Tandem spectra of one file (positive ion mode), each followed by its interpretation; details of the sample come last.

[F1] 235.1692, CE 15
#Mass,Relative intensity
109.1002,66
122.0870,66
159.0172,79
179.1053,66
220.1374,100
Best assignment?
Ion formula probably C15H23O2+. The spectrum may be mixed. RT 655 s.

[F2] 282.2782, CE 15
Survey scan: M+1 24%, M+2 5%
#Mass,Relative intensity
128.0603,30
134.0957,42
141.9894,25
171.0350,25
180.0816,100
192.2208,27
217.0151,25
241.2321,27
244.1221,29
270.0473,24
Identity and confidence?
Ion formula probably C18H36NO+. A better scan would help confirm this. Much of the strong signal is not assigned to this ion. RT 772 s.

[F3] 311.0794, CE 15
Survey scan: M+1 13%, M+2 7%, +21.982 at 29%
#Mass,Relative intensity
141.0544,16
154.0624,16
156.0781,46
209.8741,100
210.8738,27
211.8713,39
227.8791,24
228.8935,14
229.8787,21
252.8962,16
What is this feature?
Ion formula probably C12H15N4O4S+. Much of the strong signal is not assigned to this ion. RT 850 s.

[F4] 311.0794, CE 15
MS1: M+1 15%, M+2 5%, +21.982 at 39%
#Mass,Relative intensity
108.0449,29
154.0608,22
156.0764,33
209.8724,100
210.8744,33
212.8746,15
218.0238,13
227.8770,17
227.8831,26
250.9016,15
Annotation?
Ion formula probably C12H15N4O4S+. Much of the strong signal is not assigned to this ion. RT 885 s.

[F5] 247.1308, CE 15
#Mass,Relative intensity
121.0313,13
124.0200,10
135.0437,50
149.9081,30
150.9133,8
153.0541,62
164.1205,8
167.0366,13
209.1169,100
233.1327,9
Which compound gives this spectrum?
Ion formula probably C13H20NaO3+. This ion alone may not settle the call. The spectrum may be mixed. RT 459 s.
Assigned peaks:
m/z 209.1169 C12H17O3+ loss of CH3Na
m/z 153.0541 C8H9O3+ loss of C5H11Na
m/z 135.0437 C8H7O2+

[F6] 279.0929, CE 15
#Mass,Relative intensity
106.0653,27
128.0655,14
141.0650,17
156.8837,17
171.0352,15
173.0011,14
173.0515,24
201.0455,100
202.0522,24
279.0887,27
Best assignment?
Tentatively Triphenylphosphine oxide, O=P(c1ccccc1)(c1ccccc1)c1ccccc1 (C18H15OP, [M+H]+). The spectrum may be mixed. RT 443 s.

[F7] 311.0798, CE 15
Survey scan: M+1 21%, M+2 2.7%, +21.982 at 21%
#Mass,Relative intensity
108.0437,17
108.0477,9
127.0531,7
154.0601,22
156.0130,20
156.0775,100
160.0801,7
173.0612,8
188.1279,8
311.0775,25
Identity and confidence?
Tentatively Sulfadimethoxine, COc1cc(NS(=O)(=O)c2ccc(N)cc2)nc(OC)n1 (C12H14N4O4S, [M+H]+). Class: Benzene and substituted derivatives. RT 580 s.
Candidates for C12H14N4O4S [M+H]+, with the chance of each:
Sulfadimethoxine, COc1cc(NS(=O)(=O)c2ccc(N)cc2)nc(OC)n1 (59%)
Sulfadoxine, COc1ncnc(NS(=O)(=O)c2ccc(N)cc2)c1OC (13%)
sulphamoprine, COc1cc(OC)nc(NS(=O)(=O)c2ccc(N)cc2)n1 (11%)
other (17%)
Assigned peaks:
m/z 311.0775 precursor
m/z 156.0775 C6H10N3O2+
m/z 154.0601 C6H8N3O2+
m/z 127.0531 C10H7+
m/z 108.0477 C3H10NOS+
m/z 108.0437 C6H6NO+

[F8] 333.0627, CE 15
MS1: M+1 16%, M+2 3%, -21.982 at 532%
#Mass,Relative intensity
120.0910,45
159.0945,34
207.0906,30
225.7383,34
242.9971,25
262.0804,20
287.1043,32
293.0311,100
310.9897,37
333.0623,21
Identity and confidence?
Composition C12H14N4NaO4S+; not identified further. This ion alone may not settle the call. RT 749 s.

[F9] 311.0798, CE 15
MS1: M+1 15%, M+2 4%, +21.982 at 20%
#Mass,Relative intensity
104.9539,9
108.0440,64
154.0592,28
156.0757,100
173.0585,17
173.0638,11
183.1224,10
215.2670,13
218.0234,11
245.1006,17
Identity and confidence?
Tentatively Sulfadimethoxine, COc1cc(NS(=O)(=O)c2ccc(N)cc2)nc(OC)n1 (C12H14N4O4S, [M+H]+). Class: Benzene and substituted derivatives. RT 505 s.
Candidates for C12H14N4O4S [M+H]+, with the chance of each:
Sulfadimethoxine, COc1cc(NS(=O)(=O)c2ccc(N)cc2)nc(OC)n1 (61%)
Sulfadoxine, COc1ncnc(NS(=O)(=O)c2ccc(N)cc2)c1OC (13%)
sulphamoprine, COc1cc(OC)nc(NS(=O)(=O)c2ccc(N)cc2)n1 (10%)
other (16%)
Assigned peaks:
m/z 218.0234 C6H8N3O4S+ loss of C6H7N
m/z 173.0638 C8H13O2S+
m/z 156.0757 C6H10N3O2+
m/z 108.0440 C6H6NO+

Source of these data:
Instrument: Waters SYNAPT G2-S
